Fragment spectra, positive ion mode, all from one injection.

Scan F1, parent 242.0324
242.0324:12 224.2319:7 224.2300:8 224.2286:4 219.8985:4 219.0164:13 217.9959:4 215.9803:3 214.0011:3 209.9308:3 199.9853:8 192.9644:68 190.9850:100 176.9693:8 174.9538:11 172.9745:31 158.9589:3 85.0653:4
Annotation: Likely inorganic or metal-containing ion. tR 2.3 min.

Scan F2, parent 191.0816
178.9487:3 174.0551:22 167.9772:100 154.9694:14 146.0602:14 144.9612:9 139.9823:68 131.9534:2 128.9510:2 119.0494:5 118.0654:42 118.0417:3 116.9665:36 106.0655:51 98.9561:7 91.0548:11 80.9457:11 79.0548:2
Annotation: Composition C10H11N2O2+; not identified further. Some main peaks are unassigned, so the spectrum may be mixed. tR 2.4 min.

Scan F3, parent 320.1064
303.3272:14 303.0801:11[C15H15N2O3S+ loss of NH3] 286.0533:27 242.0636:16[C14H12NOS+ loss of CH6N2O2] 224.2261:25 224.2244:19 224.2231:12 207.0586:12[C10H11N2OS+] 186.0459:98[C7H10N2O2S+•] 185.0381:20[C7H9N2O2S+] 167.0274:17[C7H7N2OS+] 162.0373:35[C9H8NS+] 141.0481:14[C6H9N2S+] 139.0325:20[C6H7N2S+] 106.0655:100[C7H8N+] 74.0971:12[C4H12N+] 72.9987:52 70.0658:14[C4H8N+]
Annotation: Likely formula C15H17N3O3S ([M+H]+, ion C15H18N3O3S+). tR 2.4 min.

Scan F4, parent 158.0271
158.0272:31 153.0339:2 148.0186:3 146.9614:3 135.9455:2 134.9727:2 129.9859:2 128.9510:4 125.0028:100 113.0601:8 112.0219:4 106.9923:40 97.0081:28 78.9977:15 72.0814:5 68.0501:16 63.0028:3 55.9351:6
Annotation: Composition C6H8NO2S+; not identified further. A better scan would help confirm this. tR 2.4 min.

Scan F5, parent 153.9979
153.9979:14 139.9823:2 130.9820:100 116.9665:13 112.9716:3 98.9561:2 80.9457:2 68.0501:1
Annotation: Likely inorganic or metal-containing ion. tR 2.4 min.

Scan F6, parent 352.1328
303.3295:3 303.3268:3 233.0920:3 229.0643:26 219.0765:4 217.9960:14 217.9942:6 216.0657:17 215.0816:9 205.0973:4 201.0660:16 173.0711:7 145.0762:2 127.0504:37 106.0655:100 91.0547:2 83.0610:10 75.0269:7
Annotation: Tentative formulas, best first: C16H22N3O4S+ (score 0.66, explains 73%). Under C16H22N3O4S+: fragment formulas: 229.0643 C9H13N2O3S+, 219.0765 C11H11N2O3+, 216.0657 C12H10NO3+, 215.0816 C12H11N2O2+, 205.0973 C11H13N2O2+, 201.0660 C11H9N2O2+, 173.0711 C10H9N2O+, 127.0504 C5H7N2O2+, 106.0655 C7H8N+, 83.0610 C4H7N2+, 75.0269 C3H7S+. tR 2.4 min.

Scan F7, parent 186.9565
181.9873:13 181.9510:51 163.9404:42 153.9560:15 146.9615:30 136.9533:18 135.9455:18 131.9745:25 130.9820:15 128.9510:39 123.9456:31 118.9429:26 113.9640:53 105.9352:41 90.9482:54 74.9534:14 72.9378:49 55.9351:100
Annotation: Likely inorganic or metal-containing ion. tR 2.5 min.

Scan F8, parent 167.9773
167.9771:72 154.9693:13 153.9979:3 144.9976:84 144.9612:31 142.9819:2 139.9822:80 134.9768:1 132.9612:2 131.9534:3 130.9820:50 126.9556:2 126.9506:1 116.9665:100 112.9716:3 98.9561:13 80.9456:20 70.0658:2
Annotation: Likely inorganic or metal-containing ion. tR 2.5 min.

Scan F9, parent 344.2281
327.2014:5[C14H31O8+ loss of NH3] 317.9272:3 309.8554:7 303.3293:10 297.7893:4 264.1924:4 256.8454:3 236.1260:4 218.1948:45 218.1931:13 177.1122:9[C8H17O4+] 135.1190:3 133.0861:48[C6H13O3+] 100.9293:4 97.9080:3 89.0602:100[C4H9O2+] 74.0971:5 58.9973:3
Annotation: Tentatively heptaethylene glycol, OCCOCCOCCOCCOCCOCCOCCO (C14H30O8, [M+NH4]+). tR 2.6 min.
Possible structures for C14H30O8 [M+NH4]+ (probability): heptaethylene glycol, OCCOCCOCCOCCOCCOCCOCCO: 56% | something else: 44%

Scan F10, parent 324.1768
303.3280:3 223.9015:2 223.8998:3 223.8983:2 205.1184:6[C8H17N2O4+] 187.1078:4 173.0922:2 163.1078:100[C6H15N2O3+] 162.0762:26[C6H12NO4+] 145.0973:7[C6H13N2O2+] 144.0656:10[C6H10NO3+] 126.0552:2 115.0393:6[C5H7O3+] 110.0604:2 102.0554:13[C4H8NO2+] 97.0289:2 84.0449:5[C4H6NO+] 68.0501:2
Annotation: Likely formula C12H25N3O7 ([M+H]+, ion C12H26N3O7+). tR 2.6 min.
Possible structures for C12H25N3O7 [M+H]+ (probability): 4-O-(6-Amino-6-deoxy-glucopyranosyl)-2-deoxy-streptamine, NCC1OC(OC2C(N)CC(N)C(O)C2O)C(O)C(O)C1O: 27% | Paromamine, NC1CC(N)C(OC2OC(CO)C(O)C(O)C2N)C(O)C1O: 21% | Tobramycin, fragment AB or degraded, NC1CC(N)C(OC2OC(CO)C(O)C(N)C2O)C(O)C1O: 10% | something else: 42%

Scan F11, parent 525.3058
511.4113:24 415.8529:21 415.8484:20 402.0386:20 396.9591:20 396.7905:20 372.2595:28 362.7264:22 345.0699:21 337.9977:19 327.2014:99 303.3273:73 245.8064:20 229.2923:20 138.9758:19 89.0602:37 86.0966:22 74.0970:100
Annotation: Low-mass fragments fit 89.0602 C4H9O2+, 86.0966 C5H12N+. Commonly read as 89.0602 (polyethylene glycol unit), 86.0966 (leucine or isoleucine immonium), though other structures fit. tR 2.8 min.

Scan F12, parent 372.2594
303.3293:9 303.3270:9 283.3151:4 224.2513:12 224.2493:14 224.2477:12 224.2464:9 177.1122:7[C8H17O4+] 165.8232:4 150.8801:5 133.0861:64[C6H13O3+] 126.8276:5 103.0394:7[C4H7O3+] 97.0040:5 90.9771:5 90.0635:12 89.0602:100[C4H9O2+] 66.0589:5
Annotation: Likely formula C16H34O8 ([M+NH4]+, ion C16H38NO8+). A better scan would help confirm this. tR 2.8 min.
Possible structures for C16H34O8 [M+NH4]+ (probability): CCOCCOCCOCCOCCOCCOCCOCCO: 15% | CC(C)(C)OOCCOCCOCCOCCOCCOCCO (in silico): 7% | something else: 78%

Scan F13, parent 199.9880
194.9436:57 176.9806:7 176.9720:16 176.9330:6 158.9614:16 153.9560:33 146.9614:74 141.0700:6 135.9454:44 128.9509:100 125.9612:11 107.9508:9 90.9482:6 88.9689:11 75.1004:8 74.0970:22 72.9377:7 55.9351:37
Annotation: Likely inorganic or metal-containing ion. tR 2.8 min.

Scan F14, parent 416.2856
341.1714:6 313.0014:7 303.3287:12 226.1540:7 224.9641:7 224.2488:8 224.2464:24 224.2445:21 224.2431:12 177.1122:19[C8H17O4+] 173.8150:7 171.0215:7 162.9088:7 143.0157:6 133.0861:49[C6H13O3+] 89.0602:100[C4H9O2+] 74.0970:7 73.9565:6
Annotation: Likely formula C18H38O9 ([M+NH4]+, ion C18H42NO9+). Likely class: Organooxygen compounds. A better scan would help confirm this. tR 2.8 min.
Possible structures for C18H38O9 [M+NH4]+ (probability): 3,6,9,12,15,18,21,24-octaoxahexacosan-1-ol, CCOCCOCCOCCOCCOCCOCCOCCOCCO: 30% | something else: 70%

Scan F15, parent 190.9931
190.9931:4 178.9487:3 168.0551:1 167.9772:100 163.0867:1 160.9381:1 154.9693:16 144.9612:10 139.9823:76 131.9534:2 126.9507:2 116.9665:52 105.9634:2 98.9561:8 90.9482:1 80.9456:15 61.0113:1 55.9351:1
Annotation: Likely inorganic or metal-containing ion. tR 2.9 min.

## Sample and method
Mass spectrometer: Q Exactive HF
Preparation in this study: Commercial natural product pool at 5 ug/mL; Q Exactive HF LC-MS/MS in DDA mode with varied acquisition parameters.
Sample: material: commercial natural products pool; method: DDA, MS2 resolution 240K; dose: 5 ug/mL
Dataset: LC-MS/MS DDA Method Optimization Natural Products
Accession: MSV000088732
